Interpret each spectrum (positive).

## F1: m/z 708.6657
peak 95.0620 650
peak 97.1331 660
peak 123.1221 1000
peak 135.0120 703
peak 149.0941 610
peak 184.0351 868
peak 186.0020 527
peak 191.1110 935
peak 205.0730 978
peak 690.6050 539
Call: Best ion formula, uncertain: C48H86NO2+. This scan alone may not settle the call. Much of the strong signal is not assigned to this ion. Eluted at 2462 s.

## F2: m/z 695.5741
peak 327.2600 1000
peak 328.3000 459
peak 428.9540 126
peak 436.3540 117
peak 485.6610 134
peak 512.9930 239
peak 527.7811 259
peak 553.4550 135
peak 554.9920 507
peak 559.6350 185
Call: The ion is C47H76NaO2+. Another ion of the same compound would help confirm this. Much of the strong signal is not assigned to this ion. Eluted at 2462 s.

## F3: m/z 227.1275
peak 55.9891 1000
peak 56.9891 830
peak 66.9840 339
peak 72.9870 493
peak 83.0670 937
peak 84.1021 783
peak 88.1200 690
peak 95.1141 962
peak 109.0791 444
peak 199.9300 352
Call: The ion is C12H19O4+. This scan alone may not settle the call. Much of the strong signal is not assigned to this ion. Eluted at 2462 s.

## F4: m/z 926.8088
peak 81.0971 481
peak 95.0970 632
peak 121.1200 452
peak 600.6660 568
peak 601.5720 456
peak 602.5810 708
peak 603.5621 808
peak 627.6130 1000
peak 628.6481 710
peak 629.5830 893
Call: Best ion formula, uncertain: C59H106NO6+. What was isolated is the M+2 isotope of that ion. Eluted at 2462 s.

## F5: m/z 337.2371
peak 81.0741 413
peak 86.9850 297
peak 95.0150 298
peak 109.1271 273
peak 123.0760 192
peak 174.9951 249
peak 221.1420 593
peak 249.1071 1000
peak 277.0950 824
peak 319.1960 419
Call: Best ion formula, uncertain: C20H33O4+. Much of the strong signal is not assigned to this ion. Eluted at 2463 s.

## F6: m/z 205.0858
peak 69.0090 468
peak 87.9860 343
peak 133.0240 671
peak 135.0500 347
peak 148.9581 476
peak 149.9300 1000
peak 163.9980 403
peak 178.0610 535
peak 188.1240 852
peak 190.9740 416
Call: Best ion formula, uncertain: C12H13O3+. Much of the strong signal is not assigned to this ion. Eluted at 2463 s.

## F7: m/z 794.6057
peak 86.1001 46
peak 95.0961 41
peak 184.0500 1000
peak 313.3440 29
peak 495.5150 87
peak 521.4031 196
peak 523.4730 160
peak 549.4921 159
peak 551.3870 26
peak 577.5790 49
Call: Best ion formula, uncertain: C46H85NO7P+. Eluted at 2463 s.

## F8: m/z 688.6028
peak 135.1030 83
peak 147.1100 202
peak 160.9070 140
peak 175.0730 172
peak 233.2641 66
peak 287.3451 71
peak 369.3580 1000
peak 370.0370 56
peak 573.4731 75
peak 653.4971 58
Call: Best ion formula, uncertain: C47H78NO2+. Eluted at 2463 s.

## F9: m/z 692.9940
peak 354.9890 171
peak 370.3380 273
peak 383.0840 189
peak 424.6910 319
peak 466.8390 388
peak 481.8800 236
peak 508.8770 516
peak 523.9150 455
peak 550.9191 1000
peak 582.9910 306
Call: Reads as inorganic or metal-containing ion. Eluted at 2464 s.

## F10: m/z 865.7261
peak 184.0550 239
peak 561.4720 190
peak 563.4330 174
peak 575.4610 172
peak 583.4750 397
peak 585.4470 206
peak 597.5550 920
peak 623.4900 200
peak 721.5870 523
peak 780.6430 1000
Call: Best ion formula, uncertain: C54H98NaO6+. Another ion of the same compound would help confirm this. Eluted at 2464 s.

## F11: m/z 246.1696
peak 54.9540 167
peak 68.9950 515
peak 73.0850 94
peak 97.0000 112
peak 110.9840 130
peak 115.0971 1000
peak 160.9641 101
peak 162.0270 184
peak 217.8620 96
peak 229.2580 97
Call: Best ion formula, uncertain: C12H24NO4+. This scan alone may not settle the call. Eluted at 2464 s.

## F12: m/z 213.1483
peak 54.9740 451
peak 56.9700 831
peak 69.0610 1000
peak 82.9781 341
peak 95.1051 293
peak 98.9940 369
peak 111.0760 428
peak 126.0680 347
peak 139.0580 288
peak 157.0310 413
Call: No formula scored well. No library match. Eluted at 2464 s.

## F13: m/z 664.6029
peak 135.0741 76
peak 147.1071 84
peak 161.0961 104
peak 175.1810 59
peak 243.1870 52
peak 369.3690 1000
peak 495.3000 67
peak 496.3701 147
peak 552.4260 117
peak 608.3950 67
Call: Best ion formula, uncertain: C45H78NO2+. This scan alone may not settle the call. Much of the strong signal is not assigned to this ion. Eluted at 2464 s.

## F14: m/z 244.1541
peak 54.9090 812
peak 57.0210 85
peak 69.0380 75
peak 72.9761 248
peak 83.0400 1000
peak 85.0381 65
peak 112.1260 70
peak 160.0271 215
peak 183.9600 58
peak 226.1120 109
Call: Best ion formula, uncertain: C12H22NO4+. This scan alone may not settle the call. Much of the strong signal is not assigned to this ion. Eluted at 2465 s.

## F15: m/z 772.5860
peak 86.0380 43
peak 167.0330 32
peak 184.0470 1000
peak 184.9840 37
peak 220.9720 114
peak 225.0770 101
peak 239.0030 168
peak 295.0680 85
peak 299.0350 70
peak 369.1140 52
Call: Best ion formula, uncertain: C43H83NO8P+. This scan alone may not settle the call. Much of the strong signal is not assigned to this ion. Eluted at 2466 s.

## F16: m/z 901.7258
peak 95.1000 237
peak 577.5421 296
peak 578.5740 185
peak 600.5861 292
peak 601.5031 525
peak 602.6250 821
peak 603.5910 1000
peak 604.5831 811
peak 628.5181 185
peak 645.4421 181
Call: Best ion formula, uncertain: C57H98NaO6+. Another ion of the same compound would help confirm this. Eluted at 2466 s.

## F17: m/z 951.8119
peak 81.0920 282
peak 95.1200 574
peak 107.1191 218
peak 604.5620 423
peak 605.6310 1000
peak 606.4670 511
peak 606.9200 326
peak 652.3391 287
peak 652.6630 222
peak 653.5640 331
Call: Best ion formula, uncertain: C60H107N2O6+. Another ion of the same compound would help confirm this. Much of the strong signal is not assigned to this ion. Eluted at 2467 s.

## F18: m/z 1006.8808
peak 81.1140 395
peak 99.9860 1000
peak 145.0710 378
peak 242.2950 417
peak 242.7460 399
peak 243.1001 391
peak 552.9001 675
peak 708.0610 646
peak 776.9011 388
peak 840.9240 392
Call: Best ion formula, uncertain: C65H116NO6+. Much of the strong signal is not assigned to this ion. Eluted at 2467 s.

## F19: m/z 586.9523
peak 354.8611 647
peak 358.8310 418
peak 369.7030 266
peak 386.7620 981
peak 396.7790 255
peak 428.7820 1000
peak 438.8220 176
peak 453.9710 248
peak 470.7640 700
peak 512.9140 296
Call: Reads as inorganic or metal-containing ion. Eluted at 2468 s.

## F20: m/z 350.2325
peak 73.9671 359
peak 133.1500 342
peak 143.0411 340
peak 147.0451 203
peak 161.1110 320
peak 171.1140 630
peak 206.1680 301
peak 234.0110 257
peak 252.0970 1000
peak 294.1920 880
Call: Best ion formula, uncertain: C20H32NO4+. Much of the strong signal is not assigned to this ion. Eluted at 2468 s.

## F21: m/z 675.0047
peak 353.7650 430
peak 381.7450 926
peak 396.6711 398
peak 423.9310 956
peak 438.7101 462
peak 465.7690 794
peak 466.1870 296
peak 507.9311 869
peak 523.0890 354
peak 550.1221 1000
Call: Reads as inorganic or metal-containing ion. Eluted at 2468 s.

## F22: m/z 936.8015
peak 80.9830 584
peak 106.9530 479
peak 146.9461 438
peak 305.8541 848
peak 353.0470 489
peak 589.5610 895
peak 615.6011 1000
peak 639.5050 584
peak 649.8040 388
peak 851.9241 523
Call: Best ion formula, uncertain: C60H106NO6+. Much of the strong signal is not assigned to this ion. Eluted at 2468 s.

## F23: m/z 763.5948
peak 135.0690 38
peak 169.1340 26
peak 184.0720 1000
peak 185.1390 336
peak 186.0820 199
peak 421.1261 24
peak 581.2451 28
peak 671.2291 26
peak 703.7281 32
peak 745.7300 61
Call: Likely the lipid PC 33:1 (C41H80NO8P, [M+NH4]+). Eluted at 2469 s.
Peaks: 184.0720: C5H15NO4P+

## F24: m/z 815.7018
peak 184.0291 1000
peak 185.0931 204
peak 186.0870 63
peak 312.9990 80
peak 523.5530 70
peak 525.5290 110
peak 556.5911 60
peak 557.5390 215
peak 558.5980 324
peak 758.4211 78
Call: The ion is C47H96N2O6P+. This scan alone may not settle the call. Eluted at 2469 s.

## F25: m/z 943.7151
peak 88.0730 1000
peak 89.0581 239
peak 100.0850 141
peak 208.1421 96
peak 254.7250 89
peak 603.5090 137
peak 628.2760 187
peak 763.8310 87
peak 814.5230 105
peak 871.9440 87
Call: Best ion formula, uncertain: C59H100KO6+. Another ion of the same compound would help confirm this. Eluted at 2469 s.

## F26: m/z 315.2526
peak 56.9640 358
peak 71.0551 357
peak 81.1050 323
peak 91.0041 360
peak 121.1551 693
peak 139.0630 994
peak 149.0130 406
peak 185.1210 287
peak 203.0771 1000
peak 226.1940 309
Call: The ion is C18H35O4+. This scan alone may not settle the call. Much of the strong signal is not assigned to this ion. Eluted at 2469 s.

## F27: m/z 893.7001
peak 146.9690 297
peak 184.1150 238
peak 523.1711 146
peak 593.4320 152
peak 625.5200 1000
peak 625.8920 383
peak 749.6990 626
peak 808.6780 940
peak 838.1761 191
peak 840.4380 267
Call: Best ion formula, uncertain: C55H98KO6+. Another ion of the same compound would help confirm this. Eluted at 2469 s.

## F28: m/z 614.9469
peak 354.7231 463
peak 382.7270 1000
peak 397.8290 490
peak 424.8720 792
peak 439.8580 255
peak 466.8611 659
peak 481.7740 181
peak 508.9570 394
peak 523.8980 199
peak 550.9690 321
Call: Reads as inorganic or metal-containing ion. Eluted at 2470 s.

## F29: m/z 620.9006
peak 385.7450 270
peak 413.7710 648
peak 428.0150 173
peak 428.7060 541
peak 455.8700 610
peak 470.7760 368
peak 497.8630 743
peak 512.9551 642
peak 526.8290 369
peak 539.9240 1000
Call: Reads as inorganic or metal-containing ion. Eluted at 2470 s.

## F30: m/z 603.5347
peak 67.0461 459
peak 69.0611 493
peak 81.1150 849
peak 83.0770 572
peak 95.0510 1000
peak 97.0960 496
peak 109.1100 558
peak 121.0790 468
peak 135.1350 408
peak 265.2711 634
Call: Best ion formula, uncertain: C39H71O4+. This scan alone may not settle the call. Eluted at 2470 s.

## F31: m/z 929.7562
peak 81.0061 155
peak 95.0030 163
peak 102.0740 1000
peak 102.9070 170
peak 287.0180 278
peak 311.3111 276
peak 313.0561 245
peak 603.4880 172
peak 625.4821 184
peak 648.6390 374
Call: Best ion formula, uncertain: C59H102NaO6+. Another ion of the same compound would help confirm this. Much of the strong signal is not assigned to this ion. Eluted at 2470 s.

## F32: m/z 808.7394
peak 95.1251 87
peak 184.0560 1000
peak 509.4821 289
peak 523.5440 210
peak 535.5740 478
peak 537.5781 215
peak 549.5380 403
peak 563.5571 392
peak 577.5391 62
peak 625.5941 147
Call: Best ion formula, uncertain: C50H98NO6+. Eluted at 2470 s.

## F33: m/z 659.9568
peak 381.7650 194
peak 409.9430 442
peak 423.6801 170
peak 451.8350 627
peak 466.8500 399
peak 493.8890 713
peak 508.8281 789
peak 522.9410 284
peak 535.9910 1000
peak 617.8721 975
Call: Reads as inorganic or metal-containing ion. Eluted at 2471 s.

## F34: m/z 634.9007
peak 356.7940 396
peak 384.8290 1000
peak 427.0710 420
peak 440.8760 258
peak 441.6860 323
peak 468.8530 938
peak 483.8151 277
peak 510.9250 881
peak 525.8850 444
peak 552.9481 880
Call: Reads as inorganic or metal-containing ion. Eluted at 2471 s.

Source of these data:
Species: Homo sapiens
Acquired on: Orbitrap Eclipse
Preparation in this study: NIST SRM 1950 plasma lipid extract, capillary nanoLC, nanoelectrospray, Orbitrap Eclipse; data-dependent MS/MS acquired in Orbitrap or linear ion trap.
Run details: method: MS/MS in quadrupole linear ion trap; material: plasma (NIST SRM 1950 reference material)
Project: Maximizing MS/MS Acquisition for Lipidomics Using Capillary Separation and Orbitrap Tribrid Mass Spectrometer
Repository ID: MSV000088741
